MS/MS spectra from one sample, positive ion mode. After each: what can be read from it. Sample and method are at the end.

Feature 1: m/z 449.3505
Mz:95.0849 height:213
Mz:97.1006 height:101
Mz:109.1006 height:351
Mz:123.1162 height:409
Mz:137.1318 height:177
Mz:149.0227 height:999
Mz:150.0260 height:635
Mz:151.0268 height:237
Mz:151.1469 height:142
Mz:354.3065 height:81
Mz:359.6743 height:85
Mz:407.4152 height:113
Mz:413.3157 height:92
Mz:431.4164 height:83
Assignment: Low-mass fragments fit 151.1469 C11H19+, 137.1318 C10H17+, 123.1162 C9H15+, 109.1006 C8H13+, 97.1006 C7H13+, 95.0849 C7H11+. tR 45.5 min.

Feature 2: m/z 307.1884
Mz:149.0226 height:999 assignment:C8H5O3+
Mz:251.0455 height:262
Mz:307.1866 height:60 assignment:precursor
Assignment: C18H27O4+; most likely C18H26O4 as [M+H]+. No structure assigned. (p = 1.00). tR 45.5 min.
Candidates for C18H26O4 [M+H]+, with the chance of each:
  Dipentyl phthalate, CCCCCOC(=O)c1ccccc1C(=O)OCCCCC 0.30
  Diisopentyl phthalate, CC(C)CCOC(=O)c1ccccc1C(=O)OCCC(C)C 0.04
  1-O-butyl 2-O-hexyl benzene-1,2-dicarboxylate, CCCCCCOC(=O)c1ccccc1C(=O)OCCCC 0.03
  none of these 0.63

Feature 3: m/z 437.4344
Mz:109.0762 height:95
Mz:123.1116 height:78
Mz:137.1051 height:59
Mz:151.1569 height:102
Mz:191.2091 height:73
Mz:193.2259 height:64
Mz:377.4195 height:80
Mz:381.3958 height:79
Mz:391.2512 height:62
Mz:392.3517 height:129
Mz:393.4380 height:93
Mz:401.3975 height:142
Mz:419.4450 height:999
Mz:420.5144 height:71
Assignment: Composition C29H57O2+; not identified further. This scan alone may not settle the call. Some main peaks are unassigned, so the spectrum may be mixed. tR 45.6 min.

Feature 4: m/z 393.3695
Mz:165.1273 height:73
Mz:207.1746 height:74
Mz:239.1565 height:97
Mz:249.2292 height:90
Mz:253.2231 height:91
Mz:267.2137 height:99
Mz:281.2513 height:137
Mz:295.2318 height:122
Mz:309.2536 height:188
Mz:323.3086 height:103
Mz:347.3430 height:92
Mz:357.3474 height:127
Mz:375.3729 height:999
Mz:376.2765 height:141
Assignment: Best ion formula, uncertain: C26H49O2+. This scan alone may not settle the call. Some main peaks are unassigned, so the spectrum may be mixed. tR 45.7 min.

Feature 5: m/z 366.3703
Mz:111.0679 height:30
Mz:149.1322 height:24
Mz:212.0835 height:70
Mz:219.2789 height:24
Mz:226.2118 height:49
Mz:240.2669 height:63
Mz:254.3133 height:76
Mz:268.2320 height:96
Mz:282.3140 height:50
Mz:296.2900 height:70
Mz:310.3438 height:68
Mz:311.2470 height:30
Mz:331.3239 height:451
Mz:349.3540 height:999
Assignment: Composition C24H48NO+; not identified further. This scan alone may not settle the call. Some main peaks are unassigned, so the spectrum may be mixed. tR 45.7 min.

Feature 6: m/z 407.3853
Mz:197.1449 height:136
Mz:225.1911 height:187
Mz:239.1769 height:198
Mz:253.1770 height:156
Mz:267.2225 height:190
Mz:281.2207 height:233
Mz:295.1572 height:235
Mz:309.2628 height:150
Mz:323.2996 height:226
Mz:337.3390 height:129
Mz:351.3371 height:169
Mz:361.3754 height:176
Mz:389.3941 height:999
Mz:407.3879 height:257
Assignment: Composition C27H51O2+; not identified further. This scan alone may not settle the call. Some main peaks are unassigned, so the spectrum may be mixed. tR 45.8 min.

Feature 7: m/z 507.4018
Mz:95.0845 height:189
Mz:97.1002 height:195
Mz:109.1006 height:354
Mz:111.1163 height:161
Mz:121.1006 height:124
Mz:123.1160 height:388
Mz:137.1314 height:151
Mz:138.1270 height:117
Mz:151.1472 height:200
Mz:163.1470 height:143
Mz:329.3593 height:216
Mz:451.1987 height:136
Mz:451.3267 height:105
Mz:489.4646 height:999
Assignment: Low-mass fragments fit 163.1470 C12H19+, 151.1472 C11H19+, 138.1270 C9H16N+, 137.1314 C10H17+, 123.1160 C9H15+, 121.1006 C9H13+, 111.1163 C8H15+, 109.1006 C8H13+, 97.1002 C7H13+, 95.0845 C7H11+. tR 45.8 min.

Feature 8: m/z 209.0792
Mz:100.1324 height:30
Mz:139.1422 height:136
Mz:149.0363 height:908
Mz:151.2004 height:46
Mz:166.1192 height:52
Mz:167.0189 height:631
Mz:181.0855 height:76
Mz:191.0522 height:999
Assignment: Best ion formula, uncertain: C11H13O4+. This scan alone may not settle the call. Some main peaks are unassigned, so the spectrum may be mixed. tR 45.9 min.

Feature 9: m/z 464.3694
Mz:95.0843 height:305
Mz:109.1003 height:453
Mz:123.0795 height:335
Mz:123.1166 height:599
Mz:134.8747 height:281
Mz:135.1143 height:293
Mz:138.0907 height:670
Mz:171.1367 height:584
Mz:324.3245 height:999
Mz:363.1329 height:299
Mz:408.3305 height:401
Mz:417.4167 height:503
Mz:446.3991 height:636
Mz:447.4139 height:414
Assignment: Low-mass fragments fit 138.0907 C8H12NO+, 123.1166 C9H15+, 109.1003 C8H13+. tR 46.0 min.

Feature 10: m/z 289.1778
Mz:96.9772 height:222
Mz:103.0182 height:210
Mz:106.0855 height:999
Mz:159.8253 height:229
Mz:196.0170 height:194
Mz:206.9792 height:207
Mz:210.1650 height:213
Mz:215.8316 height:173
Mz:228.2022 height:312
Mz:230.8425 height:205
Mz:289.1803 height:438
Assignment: Best ion formula, uncertain: C18H25O3+. This scan alone may not settle the call. tR 46.2 min.

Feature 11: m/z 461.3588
Mz:102.9841 height:99
Mz:109.1006 height:93 assignment:C8H13+
Mz:120.9948 height:461
Mz:123.1159 height:80 assignment:C9H15+
Mz:135.0813 height:33
Mz:135.1168 height:44 assignment:C10H15+
Mz:137.1317 height:77 assignment:C10H17+
Mz:149.0226 height:999 assignment:C8H5O3+
Mz:149.0589 height:81 assignment:C9H9O2+
Mz:149.1321 height:35
Mz:167.0326 height:64 assignment:C8H7O4+
Mz:219.1022 height:68
Mz:227.0747 height:34
Mz:405.2892 height:82
Assignment: Best ion formula, uncertain: C29H49O4+. This spectrum alone may not be enough to confirm it. (p = 0.53). tR 46.3 min.
Candidates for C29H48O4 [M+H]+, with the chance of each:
  1-O-decyl 2-O-undecyl benzene-1,2-dicarboxylate, CCCCCCCCCCCOC(=O)c1ccccc1C(=O)OCCCCCCCCCC 0.15
  2-henicosoxycarbonylbenzoic acid, CCCCCCCCCCCCCCCCCCCCCOC(=O)c1ccccc1C(=O)O 0.05
  none of these 0.80

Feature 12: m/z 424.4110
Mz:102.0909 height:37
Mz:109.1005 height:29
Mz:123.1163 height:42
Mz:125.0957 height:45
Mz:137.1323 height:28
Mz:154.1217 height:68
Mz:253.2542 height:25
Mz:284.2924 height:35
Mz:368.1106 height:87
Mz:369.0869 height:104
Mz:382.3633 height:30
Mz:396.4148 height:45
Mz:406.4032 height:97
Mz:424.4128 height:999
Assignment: Low-mass fragments fit 154.1217 C9H16NO+, 137.1323 C10H17+, 125.0957 C8H13O+, 123.1163 C9H15+, 109.1005 C8H13+, 102.0909 C5H12NO+. tR 46.4 min.

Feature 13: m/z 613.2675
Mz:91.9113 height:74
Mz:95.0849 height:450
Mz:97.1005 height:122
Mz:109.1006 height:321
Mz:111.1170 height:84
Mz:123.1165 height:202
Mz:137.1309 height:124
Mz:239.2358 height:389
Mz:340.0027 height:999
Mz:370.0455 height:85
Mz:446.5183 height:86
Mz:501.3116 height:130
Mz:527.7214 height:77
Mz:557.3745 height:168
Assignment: Low-mass fragments fit 123.1165 C9H15+, 111.1170 C8H15+, 109.1006 C8H13+, 97.1005 C7H13+, 95.0849 C7H11+. tR 46.5 min.

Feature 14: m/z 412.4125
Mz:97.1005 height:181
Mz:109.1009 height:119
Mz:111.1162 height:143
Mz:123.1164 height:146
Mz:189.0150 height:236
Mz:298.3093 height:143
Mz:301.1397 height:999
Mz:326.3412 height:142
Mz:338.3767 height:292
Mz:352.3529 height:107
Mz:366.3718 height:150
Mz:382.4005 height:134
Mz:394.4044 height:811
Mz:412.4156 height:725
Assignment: Losses from the precursor: C2H6O to 366.3718. Low-mass fragments fit 123.1164 C9H15+, 111.1162 C8H15+, 109.1009 C8H13+, 97.1005 C7H13+. tR 46.5 min.

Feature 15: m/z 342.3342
Mz:282.3145 height:999 assignment:C19H40N+
Mz:314.3033 height:99 assignment:C19H40NO2+
Mz:324.3250 height:61 assignment:C21H42NO+
Assignment: C21H44NO2+; most likely C21H43NO2 as [M+H]+. No structure assigned. (p = 0.85). tR 46.6 min.
Candidates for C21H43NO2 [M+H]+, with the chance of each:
  3-(octadecylamino)propanoic acid, CCCCCCCCCCCCCCCCCCNCCC(=O)O 0.28
  none of these 0.72

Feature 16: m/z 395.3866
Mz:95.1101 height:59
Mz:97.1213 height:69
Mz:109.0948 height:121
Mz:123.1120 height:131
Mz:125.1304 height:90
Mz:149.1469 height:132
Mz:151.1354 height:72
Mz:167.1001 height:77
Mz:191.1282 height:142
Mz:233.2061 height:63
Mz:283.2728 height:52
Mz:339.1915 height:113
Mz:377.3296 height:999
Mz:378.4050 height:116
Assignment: Composition C26H51O2+; not identified further. This scan alone may not settle the call. Some main peaks are unassigned, so the spectrum may be mixed. tR 46.6 min.

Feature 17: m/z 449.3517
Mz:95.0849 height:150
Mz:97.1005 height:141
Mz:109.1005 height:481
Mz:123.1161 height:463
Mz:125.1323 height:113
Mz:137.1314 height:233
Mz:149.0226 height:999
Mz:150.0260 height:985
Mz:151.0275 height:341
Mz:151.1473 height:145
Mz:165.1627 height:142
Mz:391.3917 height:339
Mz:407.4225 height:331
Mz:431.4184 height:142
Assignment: Low-mass fragments fit 165.1627 C12H21+, 151.1473 C11H19+, 137.1314 C10H17+, 125.1323 C9H17+, 123.1161 C9H15+, 109.1005 C8H13+, 97.1005 C7H13+, 95.0849 C7H11+. tR 46.6 min.

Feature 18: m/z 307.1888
Mz:109.1004 height:24
Mz:123.1171 height:20
Mz:149.0226 height:999 assignment:C8H5O3+
Mz:251.0456 height:421
Assignment: Best ion formula, uncertain: C18H27O4+. Another ion of the same compound would help confirm this. (p = 0.77). tR 46.7 min.

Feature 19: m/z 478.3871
Mz:102.1269 height:117 assignment:C6H16N+
Mz:109.1006 height:163 assignment:C8H13+
Mz:120.9947 height:155
Mz:123.1159 height:103 assignment:C9H15+
Mz:140.1063 height:83 assignment:C8H14NO+
Mz:154.1219 height:113 assignment:C9H16NO+
Mz:167.9931 height:100
Mz:180.1738 height:168 assignment:C12H22N+
Mz:208.1675 height:90
Mz:270.3142 height:999 assignment:C18H40N+
Mz:271.3183 height:220
Mz:367.1085 height:69
Mz:423.1674 height:91
Mz:478.3849 height:116 assignment:precursor
Assignment: Best ion formula, uncertain: C29H52NO4+. (p = 0.57). tR 46.7 min.

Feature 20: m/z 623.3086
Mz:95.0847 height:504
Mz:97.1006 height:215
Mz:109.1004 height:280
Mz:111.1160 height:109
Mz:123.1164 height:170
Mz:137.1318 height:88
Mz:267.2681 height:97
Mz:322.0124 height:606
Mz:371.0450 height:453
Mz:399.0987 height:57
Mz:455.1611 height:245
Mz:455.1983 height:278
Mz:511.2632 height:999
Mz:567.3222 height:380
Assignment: Low-mass fragments fit 137.1318 C10H17+, 123.1164 C9H15+, 111.1160 C8H15+, 109.1004 C8H13+, 97.1006 C7H13+, 95.0847 C7H11+. tR 46.9 min.

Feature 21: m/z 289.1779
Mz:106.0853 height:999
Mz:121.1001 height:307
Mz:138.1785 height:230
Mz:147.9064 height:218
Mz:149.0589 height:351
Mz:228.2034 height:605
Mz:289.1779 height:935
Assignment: Best ion formula, uncertain: C18H25O3+. tR 47.2 min.

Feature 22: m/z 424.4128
Mz:95.0849 height:119 assignment:C7H11+
Mz:97.1007 height:68 assignment:C7H13+
Mz:102.0905 height:115 assignment:C5H12NO+
Mz:109.1003 height:85 assignment:C8H13+
Mz:123.1161 height:80 assignment:C9H15+
Mz:125.0954 height:81 assignment:C8H13O+
Mz:282.3150 height:66 assignment:C19H40N+
Mz:324.3599 height:114 assignment:C22H46N+
Mz:340.3539 height:76
Mz:368.1105 height:241
Mz:369.0863 height:151
Mz:382.3992 height:104
Mz:406.4023 height:237 assignment:C27H52NO+
Mz:424.4128 height:999 assignment:precursor
Assignment: Best ion formula, uncertain: C27H54NO2+. This scan alone may not settle the call. (p = 0.73). tR 47.4 min.

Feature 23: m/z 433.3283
Mz:95.0848 height:53 assignment:C7H11+
Mz:97.1006 height:32
Mz:98.9834 height:50
Mz:107.0849 height:28
Mz:109.1007 height:61 assignment:C8H13+
Mz:111.1161 height:34
Mz:121.1008 height:28
Mz:123.1161 height:74 assignment:C9H15+
Mz:135.1162 height:26
Mz:137.1319 height:54 assignment:C10H17+
Mz:149.0227 height:999 assignment:C8H5O3+
Mz:149.0589 height:88 assignment:C9H9O2+
Mz:163.1467 height:29
Mz:415.3916 height:36
Assignment: C27H45O4+; most likely C27H44O4 as [M+H]+. No structure assigned. Likely class: Benzene and substituted derivatives. (p = 0.86). tR 47.5 min.

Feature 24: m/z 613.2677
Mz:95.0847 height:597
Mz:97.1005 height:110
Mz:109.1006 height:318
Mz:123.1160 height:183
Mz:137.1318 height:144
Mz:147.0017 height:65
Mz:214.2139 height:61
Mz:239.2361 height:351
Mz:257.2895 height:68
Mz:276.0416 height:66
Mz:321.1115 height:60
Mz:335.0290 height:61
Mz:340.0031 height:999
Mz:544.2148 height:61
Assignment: Low-mass fragments fit 137.1318 C10H17+, 123.1160 C9H15+, 109.1006 C8H13+, 97.1005 C7H13+, 95.0847 C7H11+. tR 47.6 min.

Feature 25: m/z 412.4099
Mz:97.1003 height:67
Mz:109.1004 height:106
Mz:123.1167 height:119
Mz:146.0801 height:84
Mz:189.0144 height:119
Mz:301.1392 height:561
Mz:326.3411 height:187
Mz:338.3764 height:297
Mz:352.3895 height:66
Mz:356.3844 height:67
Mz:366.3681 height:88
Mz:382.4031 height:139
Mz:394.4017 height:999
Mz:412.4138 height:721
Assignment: Low-mass fragments fit 146.0801 C6H12NO3+, 123.1167 C9H15+, 109.1004 C8H13+, 97.1003 C7H13+. tR 47.6 min.

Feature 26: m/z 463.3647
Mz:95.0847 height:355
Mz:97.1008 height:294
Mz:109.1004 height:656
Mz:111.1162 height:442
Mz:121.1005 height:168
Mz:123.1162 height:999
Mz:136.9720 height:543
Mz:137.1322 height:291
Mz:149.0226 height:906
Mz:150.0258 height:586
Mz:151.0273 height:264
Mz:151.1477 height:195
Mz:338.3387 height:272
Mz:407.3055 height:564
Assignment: Low-mass fragments fit 151.1477 C11H19+, 137.1322 C10H17+, 123.1162 C9H15+, 121.1005 C9H13+, 111.1162 C8H15+, 109.1004 C8H13+, 97.1008 C7H13+, 95.0847 C7H11+. tR 47.7 min.

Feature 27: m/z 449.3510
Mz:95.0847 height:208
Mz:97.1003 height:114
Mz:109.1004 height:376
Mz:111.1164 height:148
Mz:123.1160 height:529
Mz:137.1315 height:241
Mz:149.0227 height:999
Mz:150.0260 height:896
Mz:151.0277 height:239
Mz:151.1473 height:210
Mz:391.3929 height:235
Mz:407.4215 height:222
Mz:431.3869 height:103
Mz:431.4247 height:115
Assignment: Low-mass fragments fit 151.1473 C11H19+, 137.1315 C10H17+, 123.1160 C9H15+, 111.1164 C8H15+, 109.1004 C8H13+, 97.1003 C7H13+, 95.0847 C7H11+. tR 47.7 min.

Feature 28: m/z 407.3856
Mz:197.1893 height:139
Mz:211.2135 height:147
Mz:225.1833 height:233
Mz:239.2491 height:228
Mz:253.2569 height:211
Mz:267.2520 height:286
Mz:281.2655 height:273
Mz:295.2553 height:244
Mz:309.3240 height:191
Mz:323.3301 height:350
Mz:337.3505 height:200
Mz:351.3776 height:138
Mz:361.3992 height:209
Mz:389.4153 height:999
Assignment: Composition C27H51O2+; not identified further. This scan alone may not settle the call. Some main peaks are unassigned, so the spectrum may be mixed. tR 47.8 min.

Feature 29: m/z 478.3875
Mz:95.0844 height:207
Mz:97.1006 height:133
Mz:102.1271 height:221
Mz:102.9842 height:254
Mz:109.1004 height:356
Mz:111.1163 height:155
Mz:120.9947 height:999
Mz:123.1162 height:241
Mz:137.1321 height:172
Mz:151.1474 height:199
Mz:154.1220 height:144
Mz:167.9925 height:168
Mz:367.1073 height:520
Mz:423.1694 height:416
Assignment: Low-mass fragments fit 154.1220 C9H16NO+, 151.1474 C11H19+, 137.1321 C10H17+, 123.1162 C9H15+, 111.1163 C8H15+, 109.1004 C8H13+, 102.1271 C6H16N+, 97.1006 C7H13+, 95.0844 C7H11+. tR 47.9 min.

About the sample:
Sample origin: Homo sapiens
Mass spectrometer: LTQ Orbitrap Velos
Study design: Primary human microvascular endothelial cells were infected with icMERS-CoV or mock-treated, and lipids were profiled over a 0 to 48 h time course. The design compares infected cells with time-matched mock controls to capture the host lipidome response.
This injection: time: 48 h; treatment: icMERS-CoV infection; method: lipidomics, positive mode, HSS T3 column, LTQ Orbitrap Velos; material: primary human microvascular endothelial cells; extract: MPLEx chloroform phase (lipids)
Study: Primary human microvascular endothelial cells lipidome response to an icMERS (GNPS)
